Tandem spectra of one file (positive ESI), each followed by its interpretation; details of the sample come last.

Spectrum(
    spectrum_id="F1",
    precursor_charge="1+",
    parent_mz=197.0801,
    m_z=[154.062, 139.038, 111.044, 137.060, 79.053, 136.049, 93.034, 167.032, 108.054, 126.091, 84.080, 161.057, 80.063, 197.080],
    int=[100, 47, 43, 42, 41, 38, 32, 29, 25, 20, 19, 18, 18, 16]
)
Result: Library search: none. Formula: undetermined. Precursor loses C2H4O2 to 137.060.

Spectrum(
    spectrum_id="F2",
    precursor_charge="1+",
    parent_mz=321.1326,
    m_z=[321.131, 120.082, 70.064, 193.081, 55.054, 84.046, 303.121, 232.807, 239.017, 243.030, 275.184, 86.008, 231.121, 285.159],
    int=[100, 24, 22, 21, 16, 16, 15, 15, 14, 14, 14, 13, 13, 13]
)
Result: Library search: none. Formula: undetermined. Precursor loses H2O to 303.121. Fragments with one fitting formula: 70.064 C4H8N+, 55.054 C4H7+. Often a marker: 70.064 (proline immonium); isomers are possible.

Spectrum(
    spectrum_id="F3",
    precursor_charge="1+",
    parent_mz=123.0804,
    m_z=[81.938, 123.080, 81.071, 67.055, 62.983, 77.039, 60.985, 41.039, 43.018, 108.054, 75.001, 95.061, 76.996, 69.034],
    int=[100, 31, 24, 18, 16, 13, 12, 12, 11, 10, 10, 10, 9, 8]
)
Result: Best ion formula, uncertain: C8H11O+. The call may need more than this one scan. Some main peaks are unassigned, so the spectrum may be mixed.

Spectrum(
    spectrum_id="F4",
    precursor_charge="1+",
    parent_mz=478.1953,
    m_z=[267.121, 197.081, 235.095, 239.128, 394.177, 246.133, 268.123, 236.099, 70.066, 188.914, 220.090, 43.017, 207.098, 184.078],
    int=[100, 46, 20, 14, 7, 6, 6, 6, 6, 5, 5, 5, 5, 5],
    annotation=["C14H19O5+", "C10H13O4+", "C13H15O4+", "C13H19O4+", "", "C11H20NO5+", "", "", "", "", "", "C2H3O+", "", ""]
)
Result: Ion C20H32NO12+, likely [M+NH4]+ of C20H28O12; structure open.

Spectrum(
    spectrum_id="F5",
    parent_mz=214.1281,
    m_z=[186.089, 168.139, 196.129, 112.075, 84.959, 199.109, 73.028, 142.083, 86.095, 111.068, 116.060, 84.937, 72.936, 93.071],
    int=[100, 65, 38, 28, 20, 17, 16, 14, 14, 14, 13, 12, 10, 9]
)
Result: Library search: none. Formula: undetermined. Fragments with one fitting formula: 168.139 C10H18NO+, 93.071 C7H9+, 86.095 C5H12N+.

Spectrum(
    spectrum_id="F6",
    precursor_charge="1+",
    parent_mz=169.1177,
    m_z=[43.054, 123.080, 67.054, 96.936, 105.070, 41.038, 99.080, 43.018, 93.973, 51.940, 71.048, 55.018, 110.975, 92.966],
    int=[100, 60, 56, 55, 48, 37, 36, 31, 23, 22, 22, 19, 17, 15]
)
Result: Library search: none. Formula: undetermined.

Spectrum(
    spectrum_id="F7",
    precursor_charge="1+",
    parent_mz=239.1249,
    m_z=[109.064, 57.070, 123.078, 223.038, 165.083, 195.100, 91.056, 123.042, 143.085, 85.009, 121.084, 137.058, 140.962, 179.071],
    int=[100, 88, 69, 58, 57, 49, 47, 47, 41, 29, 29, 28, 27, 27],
    annotation=["C7H9O+", "C4H9+", "C6H12NaO+", "", "", "", "", "C5H8NaO2+", "C11H11+", "", "", "C6H10NaO2+", "", ""]
)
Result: Best ion formula, uncertain: C11H20NaO4+.

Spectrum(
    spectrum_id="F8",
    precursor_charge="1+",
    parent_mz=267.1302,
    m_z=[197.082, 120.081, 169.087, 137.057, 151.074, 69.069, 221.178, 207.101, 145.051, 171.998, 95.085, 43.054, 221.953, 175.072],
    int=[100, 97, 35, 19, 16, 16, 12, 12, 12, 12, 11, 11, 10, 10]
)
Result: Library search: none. Formula: undetermined. Fragments with one fitting formula: 95.085 C7H11+, 69.069 C5H9+, 43.054 C3H7+.

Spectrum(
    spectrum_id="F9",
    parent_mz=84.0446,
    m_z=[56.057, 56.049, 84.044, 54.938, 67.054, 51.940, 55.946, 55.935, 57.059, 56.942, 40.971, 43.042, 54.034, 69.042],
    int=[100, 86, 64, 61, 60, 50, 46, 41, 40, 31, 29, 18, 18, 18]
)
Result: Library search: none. Formula: undetermined. Precursor loses CO to 56.049, CH2O to 54.034. Fragments with one fitting formula: 56.049 C3H6N+, 54.034 C3H4N+.

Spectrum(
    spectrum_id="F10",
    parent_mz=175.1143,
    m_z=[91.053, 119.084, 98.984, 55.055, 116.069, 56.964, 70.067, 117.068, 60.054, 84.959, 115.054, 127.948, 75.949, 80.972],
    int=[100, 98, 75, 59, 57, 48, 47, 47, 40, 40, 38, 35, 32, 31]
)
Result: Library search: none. Formula: undetermined. Fragments with one fitting formula: 55.055 C4H7+.

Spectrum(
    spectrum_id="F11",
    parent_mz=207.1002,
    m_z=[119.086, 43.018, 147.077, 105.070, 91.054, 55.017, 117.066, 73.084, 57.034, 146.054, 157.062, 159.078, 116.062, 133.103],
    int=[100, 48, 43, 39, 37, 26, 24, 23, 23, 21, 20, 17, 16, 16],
    annotation=["C9H11+", "C2H3O+", "", "C8H9+", "C7H7+", "C3H3O+", "", "", "C3H5O+", "", "", "", "", ""]
)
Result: Best ion formula, uncertain: C12H15O3+.

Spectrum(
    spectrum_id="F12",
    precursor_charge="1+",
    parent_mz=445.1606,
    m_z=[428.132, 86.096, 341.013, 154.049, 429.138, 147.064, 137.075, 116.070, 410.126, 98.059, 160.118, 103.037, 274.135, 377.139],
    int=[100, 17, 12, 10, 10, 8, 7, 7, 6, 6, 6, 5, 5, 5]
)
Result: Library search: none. Formula: undetermined. Precursor loses NH3 to 428.132. Fragments with one fitting formula: 116.070 C5H10NO2+, 86.096 C5H12N+. Often a marker: 86.096 (leucine or isoleucine immonium); isomers are possible.

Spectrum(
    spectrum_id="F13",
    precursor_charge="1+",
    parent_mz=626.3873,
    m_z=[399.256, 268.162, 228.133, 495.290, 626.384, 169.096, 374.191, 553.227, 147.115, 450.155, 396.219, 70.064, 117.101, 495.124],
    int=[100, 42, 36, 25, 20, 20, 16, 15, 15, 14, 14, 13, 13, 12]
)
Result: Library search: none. Formula: undetermined. Fragments with one fitting formula: 117.101 C5H13N2O+, 70.064 C4H8N+.

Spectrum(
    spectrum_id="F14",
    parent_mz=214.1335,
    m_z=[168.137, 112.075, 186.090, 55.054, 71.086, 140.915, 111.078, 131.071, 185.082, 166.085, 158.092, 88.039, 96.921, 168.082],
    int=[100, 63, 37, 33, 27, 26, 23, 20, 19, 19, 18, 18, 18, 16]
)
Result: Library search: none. Formula: undetermined. Fragments with one fitting formula: 71.086 C5H11+, 55.054 C4H7+.

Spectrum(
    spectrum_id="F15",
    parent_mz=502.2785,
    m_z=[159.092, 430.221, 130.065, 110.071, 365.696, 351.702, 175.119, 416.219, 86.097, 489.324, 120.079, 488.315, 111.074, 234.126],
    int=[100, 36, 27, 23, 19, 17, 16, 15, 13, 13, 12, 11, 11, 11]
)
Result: Best ion formula, uncertain: C28H40NO7+. The call may need more than this one scan. Some main peaks are unassigned, so the spectrum may be mixed.

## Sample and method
Organism or sample type: Homo sapiens
Instrument: 6545 Q-TOF LC/MS
Study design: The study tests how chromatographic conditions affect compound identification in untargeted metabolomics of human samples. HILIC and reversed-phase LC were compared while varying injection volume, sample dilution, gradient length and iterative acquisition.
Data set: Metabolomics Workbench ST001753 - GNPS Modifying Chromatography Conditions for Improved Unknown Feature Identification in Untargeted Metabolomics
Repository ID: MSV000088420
